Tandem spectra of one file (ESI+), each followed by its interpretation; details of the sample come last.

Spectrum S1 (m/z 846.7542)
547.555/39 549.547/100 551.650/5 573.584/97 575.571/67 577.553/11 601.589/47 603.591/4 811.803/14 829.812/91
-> Ion formula C53H100NO6+; adduct and structure open. A better scan would help confirm this. Observed at 27.3 min.

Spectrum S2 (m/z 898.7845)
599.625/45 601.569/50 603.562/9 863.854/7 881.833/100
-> Tentative composition C57H104NO6+. Some main peaks are unassigned, so the spectrum may be mixed. Observed at 27.4 min.

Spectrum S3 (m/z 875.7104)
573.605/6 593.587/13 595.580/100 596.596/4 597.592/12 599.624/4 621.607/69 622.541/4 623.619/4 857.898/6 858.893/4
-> Tentative composition C55H96NaO6+. Observed at 26.9 min.
Peak assignments: 593.587: C39H77O3+ | 597.592: C40H78NaO+

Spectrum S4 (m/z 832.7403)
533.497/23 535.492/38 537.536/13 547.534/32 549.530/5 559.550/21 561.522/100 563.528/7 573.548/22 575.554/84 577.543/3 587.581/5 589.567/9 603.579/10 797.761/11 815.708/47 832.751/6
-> Tentative composition C52H98NO6+. A better scan would help confirm this. Observed at 27.1 min.

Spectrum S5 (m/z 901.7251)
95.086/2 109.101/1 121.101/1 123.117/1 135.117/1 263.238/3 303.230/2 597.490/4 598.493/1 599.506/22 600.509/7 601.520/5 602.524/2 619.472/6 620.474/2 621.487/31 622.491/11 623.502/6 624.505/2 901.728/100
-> Tentative composition C57H98NaO6+. Observed at 26.9 min.
Peak assignments: 95.086: C7H11+ | 109.101: C8H13+ | 121.101: C9H13+ | 123.117: C9H15+ | 263.238: C18H31O+ | 303.230: C18H32NaO2+ | 597.490: C39H65O4+ | 599.506: C39H67O4+ | 901.728: C57H98NaO6+ precursor

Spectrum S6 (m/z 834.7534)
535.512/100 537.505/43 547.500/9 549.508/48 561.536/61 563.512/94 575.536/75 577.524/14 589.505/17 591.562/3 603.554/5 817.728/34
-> Tentative composition C52H100NO6+. Observed at 27.5 min.

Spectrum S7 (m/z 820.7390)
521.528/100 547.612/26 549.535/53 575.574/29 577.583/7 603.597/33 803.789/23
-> Tentative composition C51H98NO6+. Observed at 27.2 min.
Peak assignments: 521.528: C35H69O2+ | 575.574: C39H75O2+

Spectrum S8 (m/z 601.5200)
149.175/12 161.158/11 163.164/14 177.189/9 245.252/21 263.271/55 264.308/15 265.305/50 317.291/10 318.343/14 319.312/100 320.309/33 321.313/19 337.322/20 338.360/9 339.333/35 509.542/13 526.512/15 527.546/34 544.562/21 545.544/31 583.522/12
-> Tentative composition C39H69O4+. Observed at 27.4 min.

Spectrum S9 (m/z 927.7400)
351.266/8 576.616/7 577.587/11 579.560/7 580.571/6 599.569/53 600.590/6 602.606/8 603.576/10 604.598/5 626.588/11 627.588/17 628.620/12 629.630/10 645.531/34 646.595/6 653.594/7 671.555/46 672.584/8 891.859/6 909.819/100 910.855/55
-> Ion formula C59H100NaO6+; adduct and structure open. A better scan would help confirm this. Observed at 27.5 min.

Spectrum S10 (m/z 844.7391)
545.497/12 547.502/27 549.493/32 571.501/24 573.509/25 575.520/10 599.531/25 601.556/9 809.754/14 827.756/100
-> Ion formula C53H98NO6+; adduct and structure open. A better scan would help confirm this. Some main peaks are unassigned, so the spectrum may be mixed. Observed at 26.9 min.

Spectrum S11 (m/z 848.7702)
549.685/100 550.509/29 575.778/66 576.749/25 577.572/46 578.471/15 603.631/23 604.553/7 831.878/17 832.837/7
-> Tentative composition C53H102NO6+. A better scan would help confirm this. Observed at 27.7 min.

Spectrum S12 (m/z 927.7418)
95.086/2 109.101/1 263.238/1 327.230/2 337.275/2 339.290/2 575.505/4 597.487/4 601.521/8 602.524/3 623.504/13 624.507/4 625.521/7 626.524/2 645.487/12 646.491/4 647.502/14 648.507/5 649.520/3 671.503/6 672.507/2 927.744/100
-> C59H100NaO6+; most likely C59H100O6 as [M+Na]+. No structure assigned. Likely class: Glycerolipids. Observed at 27.2 min.
Peak assignments: 95.086: C7H11+ | 109.101: C8H13+ | 263.238: C18H31O+ | 327.230: C20H32NaO2+ | 337.275: C21H37O3+ | 339.290: C21H39O3+ | 671.503: C43H68NaO4+ | 927.744: C59H100NaO6+ precursor

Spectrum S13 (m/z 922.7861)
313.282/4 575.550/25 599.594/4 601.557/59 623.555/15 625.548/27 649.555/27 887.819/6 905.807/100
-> Tentative composition C59H104NO6+. Observed at 27.2 min.

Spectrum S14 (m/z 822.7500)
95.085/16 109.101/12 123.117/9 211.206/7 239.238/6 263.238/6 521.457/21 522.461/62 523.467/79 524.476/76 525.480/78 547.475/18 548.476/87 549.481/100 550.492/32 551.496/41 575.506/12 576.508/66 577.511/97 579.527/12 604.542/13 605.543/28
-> Tentative composition C51H100NO6+. A better scan would help confirm this. Observed at 27.2 min.

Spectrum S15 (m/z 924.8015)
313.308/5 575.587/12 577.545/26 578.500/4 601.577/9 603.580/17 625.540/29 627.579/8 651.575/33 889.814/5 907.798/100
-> Tentative composition C59H106NO6+. Observed at 27.6 min.
Peak assignments: 601.577: C37H77O5+ | 625.540: C38H73O6+ | 651.575: C44H75O3+ | 907.798: C59H105NO5+•

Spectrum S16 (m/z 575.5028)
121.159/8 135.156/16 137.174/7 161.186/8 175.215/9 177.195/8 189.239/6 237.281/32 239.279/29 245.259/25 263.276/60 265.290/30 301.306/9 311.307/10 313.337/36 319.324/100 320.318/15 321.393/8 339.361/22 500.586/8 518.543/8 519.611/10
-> Ion formula C37H67O4+; adduct and structure open. A better scan would help confirm this. Observed at 27.3 min.

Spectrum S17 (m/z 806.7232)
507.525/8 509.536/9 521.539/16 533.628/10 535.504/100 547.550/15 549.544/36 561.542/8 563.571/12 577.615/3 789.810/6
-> Ion formula C50H96NO6+; adduct and structure open. A better scan would help confirm this. Observed at 27.1 min.

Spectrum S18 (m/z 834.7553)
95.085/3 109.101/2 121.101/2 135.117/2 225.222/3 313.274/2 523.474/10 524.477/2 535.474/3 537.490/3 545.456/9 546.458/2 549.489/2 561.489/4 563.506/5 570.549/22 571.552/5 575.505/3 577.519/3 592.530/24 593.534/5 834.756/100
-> Tentative composition C52H100NO6+. A better scan would help confirm this. Observed at 27.6 min.
Peak assignments: 95.085: C7H11+ | 109.101: C8H13+ | 121.101: C9H13+ | 135.117: C10H15+ | 225.222: C15H29O+ | 313.274: C19H37O3+ | 523.474: C33H63O4+ | 535.474: C34H63O4+ | 537.490: C34H65O4+ | 549.489: C35H65O4+ | 561.489: C36H65O4+ | 563.506: C36H67O4+ | 570.549: C35H72NO4+ | 575.505: C37H67O4+ | 577.519: C37H69O4+ | 592.530: C37H70NO4+ | 834.756: C52H100NO6+ precursor

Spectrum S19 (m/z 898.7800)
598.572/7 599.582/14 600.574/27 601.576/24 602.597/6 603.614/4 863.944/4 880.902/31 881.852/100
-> Tentative composition C57H102NO6+. What was isolated is the M+2 isotope of that ion. Observed at 26.9 min.

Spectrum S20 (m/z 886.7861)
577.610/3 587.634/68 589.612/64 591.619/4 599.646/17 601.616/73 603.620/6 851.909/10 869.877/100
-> Tentative composition C56H104NO6+. A better scan would help confirm this. Observed at 27.5 min.

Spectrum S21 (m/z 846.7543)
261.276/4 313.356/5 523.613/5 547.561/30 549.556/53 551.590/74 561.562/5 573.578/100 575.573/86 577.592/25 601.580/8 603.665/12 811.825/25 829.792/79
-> Ion formula C53H100NO6+; adduct and structure open. A better scan would help confirm this. Observed at 27.5 min.

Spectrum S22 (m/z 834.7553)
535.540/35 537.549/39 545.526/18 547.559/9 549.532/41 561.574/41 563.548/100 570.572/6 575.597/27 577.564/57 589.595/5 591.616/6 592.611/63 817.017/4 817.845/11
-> Tentative composition C52H100NO6+. A better scan would help confirm this. Observed at 27.6 min.

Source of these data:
Organism: Homo sapiens
Mass spectrometer: LTQ Velos ETD
Sample: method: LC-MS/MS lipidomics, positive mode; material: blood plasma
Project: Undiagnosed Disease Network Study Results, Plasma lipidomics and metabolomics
